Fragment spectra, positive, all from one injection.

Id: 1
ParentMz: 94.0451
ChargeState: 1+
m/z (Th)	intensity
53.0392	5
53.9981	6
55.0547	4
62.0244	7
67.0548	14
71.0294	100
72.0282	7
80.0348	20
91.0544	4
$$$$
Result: No formula scored well. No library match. Elutes at 5.0 min.

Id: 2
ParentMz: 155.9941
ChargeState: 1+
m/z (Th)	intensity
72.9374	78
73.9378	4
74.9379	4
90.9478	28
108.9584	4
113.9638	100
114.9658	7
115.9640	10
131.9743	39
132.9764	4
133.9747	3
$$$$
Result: Reads as inorganic or metal-containing ion. Confidence 0.80. Elutes at 5.7 min.

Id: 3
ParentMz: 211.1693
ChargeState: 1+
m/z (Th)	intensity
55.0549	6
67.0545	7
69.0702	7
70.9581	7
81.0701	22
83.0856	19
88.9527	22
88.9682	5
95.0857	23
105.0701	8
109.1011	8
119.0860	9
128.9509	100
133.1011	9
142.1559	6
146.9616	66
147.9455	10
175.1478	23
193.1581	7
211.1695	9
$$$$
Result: Ion formula probably C13H23O2+. Much of the strong signal is not assigned to this ion. Elutes at 4.7 min.

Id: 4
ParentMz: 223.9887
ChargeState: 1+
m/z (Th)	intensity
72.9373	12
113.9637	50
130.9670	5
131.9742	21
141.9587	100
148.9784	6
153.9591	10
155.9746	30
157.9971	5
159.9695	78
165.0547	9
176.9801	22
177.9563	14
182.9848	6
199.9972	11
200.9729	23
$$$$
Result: Reads as inorganic or metal-containing ion. Confidence 0.80. Elutes at 2.6 min.

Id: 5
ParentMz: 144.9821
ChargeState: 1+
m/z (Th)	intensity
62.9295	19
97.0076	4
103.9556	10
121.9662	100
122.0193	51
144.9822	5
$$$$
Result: Reads as inorganic or metal-containing ion. Confidence 0.80. Elutes at 5.2 min.

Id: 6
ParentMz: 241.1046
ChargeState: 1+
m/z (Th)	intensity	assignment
102.0048	2
159.0652	5	C7H11O4+ (loss of C3H7NaO)
181.0470	19	C7H10NaO4+ (loss of C3H8O)
241.1048	100	precursor
$$$$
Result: C10H18NaO5+; most likely C10H18O5 as [M+Na]+. No structure assigned. Confidence 0.79. Elutes at 2.9 min.

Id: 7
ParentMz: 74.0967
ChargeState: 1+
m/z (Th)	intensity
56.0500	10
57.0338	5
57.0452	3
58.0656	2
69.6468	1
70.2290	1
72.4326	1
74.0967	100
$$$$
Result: Ion formula probably C4H12N+. May be an in-source fragment. Elutes at 7.7 min.

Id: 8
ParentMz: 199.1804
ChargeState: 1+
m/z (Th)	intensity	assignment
71.0494	30	C4H7O+
74.0967	100	C4H12N+
85.0648	6	C5H9O+
91.0542	19	C7H7+
93.0699	5	C7H9+
95.0854	11	C7H11+
100.0755	36	C5H10NO+ (loss of C6H13N)
106.9917	21
116.9617	26
117.9596	40
121.1008	10	C9H13+ (loss of C2H10N2O)
125.0028	41
128.9508	28
134.9723	20
135.9453	8
135.9697	9
146.9613	9
158.0027	11
158.9615	6
176.0133	9
176.9811	8
199.1800	26	precursor
$$$$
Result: Ion formula probably C11H23N2O+. Confidence 0.57. Elutes at 3.3 min.
Chance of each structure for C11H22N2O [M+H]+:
3-cyclohexyl-1,1-diethylurea, CCN(CC)C(=O)NC1CCCCC1 (20%)
other (80%)

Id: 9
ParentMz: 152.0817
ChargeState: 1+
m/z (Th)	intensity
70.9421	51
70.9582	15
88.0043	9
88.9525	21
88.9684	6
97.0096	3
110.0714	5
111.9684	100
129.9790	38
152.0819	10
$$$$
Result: Ion formula probably C7H10N3O+. The call may need more than this one scan. Much of the strong signal is not assigned to this ion. Elutes at 6.9 min.

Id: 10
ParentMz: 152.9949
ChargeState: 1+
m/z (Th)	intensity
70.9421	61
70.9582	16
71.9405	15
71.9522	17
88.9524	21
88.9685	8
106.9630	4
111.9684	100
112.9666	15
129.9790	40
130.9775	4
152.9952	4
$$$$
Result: Reads as inorganic or metal-containing ion. Confidence 0.80. Elutes at 5.8 min.

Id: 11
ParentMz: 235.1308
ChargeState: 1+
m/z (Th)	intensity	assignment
54.0726	5
151.0758	21	C9H11O2+ (loss of C3H9NaO)
212.9163	7
235.1310	100	precursor
$$$$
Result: Ion formula probably C12H20NaO3+. Confidence 0.64. Elutes at 4.1 min.

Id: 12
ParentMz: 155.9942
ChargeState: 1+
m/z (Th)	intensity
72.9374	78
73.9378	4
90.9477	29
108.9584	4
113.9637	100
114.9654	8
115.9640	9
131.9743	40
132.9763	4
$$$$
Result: Reads as inorganic or metal-containing ion. Confidence 0.80. Elutes at 7.5 min.

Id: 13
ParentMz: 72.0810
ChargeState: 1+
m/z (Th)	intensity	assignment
55.0548	72	C4H7+ (loss of NH3)
55.9349	13
56.0500	3	C3H6N+ (loss of CH4)
57.0578	30
72.0811	100	precursor
$$$$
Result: C4H10N+; most likely C4H9N as [M+H]+. No structure assigned. Confidence 0.91. Elutes at 3.9 min.
Chance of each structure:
Pyrrolidine, C1CCNC1 as [M+H]+ (39%)
1-amino-2-methylpropan-2-ol, CC(C)(O)CN as [M+H-H2O]+ (5%)
other (56%)

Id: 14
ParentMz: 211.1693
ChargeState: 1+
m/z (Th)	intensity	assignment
57.0339	55	C3H5O+
67.0545	32	C5H7+
71.0495	48	C4H7O+
81.0701	79	C6H9+
83.0856	12	C6H11+
87.0442	15	C4H7O2+
88.9526	16
93.0700	28	C7H9+
95.0856	61	C7H11+
97.0648	43	C6H9O+
107.0855	12	C8H11+
109.1011	11	C8H13+
121.1011	40	C9H13+ (loss of C4H10O2)
123.0807	15	C8H11O+ (loss of C5H12O)
123.1163	13	C9H15+ (loss of C4H8O2)
128.9509	100
146.9614	62
149.1326	17	C11H17+ (loss of C2H6O2)
154.9146	9
166.1589	8
188.9206	12
211.1695	47	precursor
$$$$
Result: Ion formula probably C13H23O2+. Confidence 0.85. Elutes at 4.0 min.

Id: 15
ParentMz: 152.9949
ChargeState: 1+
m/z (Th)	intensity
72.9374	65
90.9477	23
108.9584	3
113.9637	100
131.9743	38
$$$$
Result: Reads as inorganic or metal-containing ion. Confidence 0.80. Elutes at 3.7 min.

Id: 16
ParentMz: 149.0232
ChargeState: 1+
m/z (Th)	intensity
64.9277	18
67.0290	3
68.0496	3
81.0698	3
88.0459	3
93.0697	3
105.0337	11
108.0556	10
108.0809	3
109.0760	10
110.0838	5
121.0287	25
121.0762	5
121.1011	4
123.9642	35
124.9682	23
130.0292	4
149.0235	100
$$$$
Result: Ion formula probably C8H5O3+. Elutes at 7.7 min.

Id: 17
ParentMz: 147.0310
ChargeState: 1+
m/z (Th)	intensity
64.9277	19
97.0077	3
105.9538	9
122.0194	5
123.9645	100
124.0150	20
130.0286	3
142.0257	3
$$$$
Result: Reads as inorganic or metal-containing ion. Confidence 0.80. Elutes at 4.3 min.

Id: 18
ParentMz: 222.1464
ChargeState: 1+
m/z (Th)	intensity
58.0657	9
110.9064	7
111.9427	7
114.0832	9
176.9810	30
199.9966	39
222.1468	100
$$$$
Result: Ion formula probably C11H21NNaO2+. This ion alone may not settle the call. Elutes at 3.7 min.

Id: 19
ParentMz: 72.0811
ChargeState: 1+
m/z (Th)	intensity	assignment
53.0391	3
55.0548	74	C4H7+ (loss of NH3)
55.9349	11
57.0578	30
72.0811	100	precursor
$$$$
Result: C4H10N+; most likely C4H9N as [M+H]+. No structure assigned. Confidence 0.91. Elutes at 2.9 min.
Chance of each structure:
Pyrrolidine, C1CCNC1 as [M+H]+ (39%)
1-amino-2-methylpropan-2-ol, CC(C)(O)CN as [M+H-H2O]+ (5%)
other (56%)

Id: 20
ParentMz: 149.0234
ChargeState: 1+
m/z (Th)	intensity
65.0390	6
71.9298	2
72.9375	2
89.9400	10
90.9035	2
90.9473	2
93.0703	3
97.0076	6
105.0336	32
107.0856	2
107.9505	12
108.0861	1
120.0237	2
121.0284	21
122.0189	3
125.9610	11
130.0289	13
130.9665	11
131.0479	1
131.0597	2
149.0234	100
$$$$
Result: The ion is C8H5O3+. Elutes at 3.4 min.

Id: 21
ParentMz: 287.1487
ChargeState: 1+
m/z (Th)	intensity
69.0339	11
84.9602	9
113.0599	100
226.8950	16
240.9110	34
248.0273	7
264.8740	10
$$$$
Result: No formula scored well. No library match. Elutes at 4.9 min.

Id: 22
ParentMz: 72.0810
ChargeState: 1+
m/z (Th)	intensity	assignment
53.0391	3
55.0548	75	C4H7+ (loss of NH3)
55.9349	12
56.0500	3	C3H6N+ (loss of CH4)
57.0578	31
72.0811	100	precursor
$$$$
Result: C4H10N+; most likely C4H9N as [M+H]+. No structure assigned. Confidence 0.91. Elutes at 3.4 min.
Chance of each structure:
Pyrrolidine, C1CCNC1 as [M+H]+ (39%)
1-amino-2-methylpropan-2-ol, CC(C)(O)CN as [M+H-H2O]+ (5%)
other (56%)

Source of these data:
MS platform: Q Exactive
Run details: run type: standard; method: C18 reversed-phase UHPLC, Q Exactive, LC-MS/MS; material: Sigma chemical standard mixture
Title: ONR - Primary - Standards
